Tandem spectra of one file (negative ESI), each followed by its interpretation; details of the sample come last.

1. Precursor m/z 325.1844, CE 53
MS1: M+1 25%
strong [over 10%]: [65.9253	79.9580	91.9906	119.0516	183.0132 [C8H7O3S-]	325.1846 [C18H29O3S- (precursor)]]
Ion C18H29O3S-, likely [M-H]- of C18H30O3S; structure open. Likely class: Benzene and substituted derivatives. Confidence 0.78. Observed at 1965 s.
Chance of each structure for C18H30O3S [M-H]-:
- 4-dodecan-3-ylbenzenesulfonic acid, CCCCCCCCCC(CC)c1ccc(S(=O)(=O)O)cc1 (0.07)
- 4-dodecan-5-ylbenzenesulfonic acid, CCCCCCCC(CCCC)c1ccc(S(=O)(=O)O)cc1 (0.04)
- 4-dodecan-2-ylbenzenesulfonic acid, CCCCCCCCCCC(C)c1ccc(S(=O)(=O)O)cc1 (0.04)
- 4-dodecan-4-ylbenzenesulfonic acid, CCCCCCCCC(CCC)c1ccc(S(=O)(=O)O)cc1 (0.04)
- 4-dodecan-6-ylbenzenesulfonic acid, CCCCCCC(CCCCC)c1ccc(S(=O)(=O)O)cc1 (0.04)
- other (0.77)

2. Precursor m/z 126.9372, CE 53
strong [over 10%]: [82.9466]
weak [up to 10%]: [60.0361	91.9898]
Reads as inorganic or metal-containing ion. This scan alone may not settle the call. Confidence 0.78. Observed at 1965 s.

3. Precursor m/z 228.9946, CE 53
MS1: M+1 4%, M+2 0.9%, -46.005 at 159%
strong [over 10%]: [68.9958 [CF3-]	69.9992	112.9872	113.9904]
weak [up to 10%]: [183.9929]
Composition C4H3F6O4-; not identified further. Likely class: Organooxygen compounds. This scan alone may not settle the call. Confidence 0.97. Observed at 1977 s.

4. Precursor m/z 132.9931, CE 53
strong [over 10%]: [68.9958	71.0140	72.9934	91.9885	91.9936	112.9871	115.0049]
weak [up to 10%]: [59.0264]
Small ions: 71.0140 C3H3O2-. The spectrum may be mixed. Observed at 1971 s.

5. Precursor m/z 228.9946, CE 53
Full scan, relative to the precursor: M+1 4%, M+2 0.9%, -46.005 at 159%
strong [over 10%]: [68.9959 [CF3-]	112.9872]
weak [up to 10%]: [182.9897 [C3HF6O2-]]
Best ion formula, uncertain: C4H3F6O4-. Confidence 0.84. Observed at 1977 s.

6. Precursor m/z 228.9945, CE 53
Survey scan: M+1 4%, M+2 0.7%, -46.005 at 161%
strong [over 10%]: [68.9958 [CF3-]	112.9871]
weak [up to 10%]: [182.9896 [C3HF6O2-]]
Best ion formula, uncertain: C4H3F6O4-. Confidence 0.84. Observed at 1955 s.

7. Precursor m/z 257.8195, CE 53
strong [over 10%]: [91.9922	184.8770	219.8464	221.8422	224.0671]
Reads as inorganic or metal-containing ion. This scan alone may not settle the call. Confidence 0.78. Observed at 1962 s.

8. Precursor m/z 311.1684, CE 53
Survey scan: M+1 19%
strong [over 10%]: [79.9578	95.1064	119.0519	164.8540	183.0127 [C8H7O3S-]	311.1692 [C17H27O3S- (precursor)]]
Likely C11-LAS, CCCCCCC(CCCC)c1ccc(S(=O)(=O)O)cc1 or a close isomer (C17H28O3S, [M-H]-). Likely class: Benzene and substituted derivatives. Confidence 0.81. Observed at 1971 s.
Chance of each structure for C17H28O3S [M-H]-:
- 4-undecan-3-ylbenzenesulfonic acid, CCCCCCCCC(CC)c1ccc(S(=O)(=O)O)cc1 (0.27)
- C11-LAS, CCCCCCC(CCCC)c1ccc(S(=O)(=O)O)cc1 (0.12)
- 4-undecan-6-ylbenzenesulfonic acid, CCCCCC(CCCCC)c1ccc(S(=O)(=O)O)cc1 (0.09)
- 4-undecan-2-ylbenzenesulfonic acid, CCCCCCCCCC(C)c1ccc(S(=O)(=O)O)cc1 (0.05)
- 4-undecan-4-ylbenzenesulfonic acid, CCCCCCCC(CCC)c1ccc(S(=O)(=O)O)cc1 (in silico) (0.03)
- other (0.44)

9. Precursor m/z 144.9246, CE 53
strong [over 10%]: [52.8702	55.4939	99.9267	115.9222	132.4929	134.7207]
Reads as inorganic or metal-containing ion. Confidence 0.80. The spectrum may be mixed. Observed at 1965 s.

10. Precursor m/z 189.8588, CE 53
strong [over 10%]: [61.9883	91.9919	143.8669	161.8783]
Reads as inorganic or metal-containing ion. This scan alone may not settle the call. Confidence 0.78. Observed at 1961 s.

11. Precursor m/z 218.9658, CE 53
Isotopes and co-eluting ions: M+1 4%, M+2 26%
strong [over 10%]: [68.9959 [CF3-]	91.9907	112.9869	154.9486]
Tentatively 1,1,1,3,3,3-hexafluoropropane-2,2-diol, OC(O)(C(F)(F)F)C(F)(F)F or a related isomer (C3H2F6O2, [M+Cl]-). Confidence 0.51. Observed at 1978 s.
Chance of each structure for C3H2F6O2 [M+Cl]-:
- 1,1,1,3,3,3-hexafluoropropane-2,2-diol, OC(O)(C(F)(F)F)C(F)(F)F (0.47)
- other (0.53)

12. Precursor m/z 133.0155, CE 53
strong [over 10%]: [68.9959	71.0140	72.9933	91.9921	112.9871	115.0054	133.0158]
Small ions: 72.9933 C2HO3-, 71.0140 C3H3O2-. The spectrum may be mixed. Observed at 1961 s.

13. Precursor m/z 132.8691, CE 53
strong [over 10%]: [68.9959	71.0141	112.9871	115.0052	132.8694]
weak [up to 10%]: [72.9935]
Not annotated. The spectrum may be mixed. Observed at 1968 s.

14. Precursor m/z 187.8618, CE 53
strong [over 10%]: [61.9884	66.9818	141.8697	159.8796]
Reads as inorganic or metal-containing ion. Confidence 0.80. Observed at 1978 s.

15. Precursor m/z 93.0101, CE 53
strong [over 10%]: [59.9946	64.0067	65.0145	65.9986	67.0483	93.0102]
Losses from the precursor: HCN to 65.9986, CO to 65.0145. The spectrum may be mixed. Observed at 1962 s.

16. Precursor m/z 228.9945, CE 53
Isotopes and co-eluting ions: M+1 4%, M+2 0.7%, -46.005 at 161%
strong [over 10%]: [68.9958 [CF3-]	69.9992	112.9874	113.9904]
weak [up to 10%]: [183.9926]
Composition C4H3F6O4-; not identified further. Likely class: Organooxygen compounds. This scan alone may not settle the call. Confidence 0.96. Observed at 1955 s.

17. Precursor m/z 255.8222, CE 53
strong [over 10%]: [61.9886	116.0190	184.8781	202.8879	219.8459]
Reads as inorganic or metal-containing ion. Confidence 0.65. Observed at 1972 s.

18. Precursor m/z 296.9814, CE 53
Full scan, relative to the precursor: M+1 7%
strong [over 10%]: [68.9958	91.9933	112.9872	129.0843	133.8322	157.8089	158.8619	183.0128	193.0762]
Composition C5H4F6NaO6-; not identified further. Another ion of the same compound would help confirm this. Much of the strong signal is not assigned to this ion. Observed at 1962 s.

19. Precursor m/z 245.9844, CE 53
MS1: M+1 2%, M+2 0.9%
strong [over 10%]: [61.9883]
Tentative formulas, best first: C4H9NO7PS- 0.18. Observed at 1974 s.

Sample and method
Source: Mus musculus
Instrument: Thermo Q Exactive Orbitrap
Preparation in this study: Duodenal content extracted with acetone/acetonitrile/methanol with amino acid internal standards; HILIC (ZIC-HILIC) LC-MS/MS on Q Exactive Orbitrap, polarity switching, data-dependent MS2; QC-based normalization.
Sample: material: duodenum intestinal content; treatment: vehicle (saline); time: 4 h after injection; sample source: Intestinal content; treatment group: Vehicle
Title: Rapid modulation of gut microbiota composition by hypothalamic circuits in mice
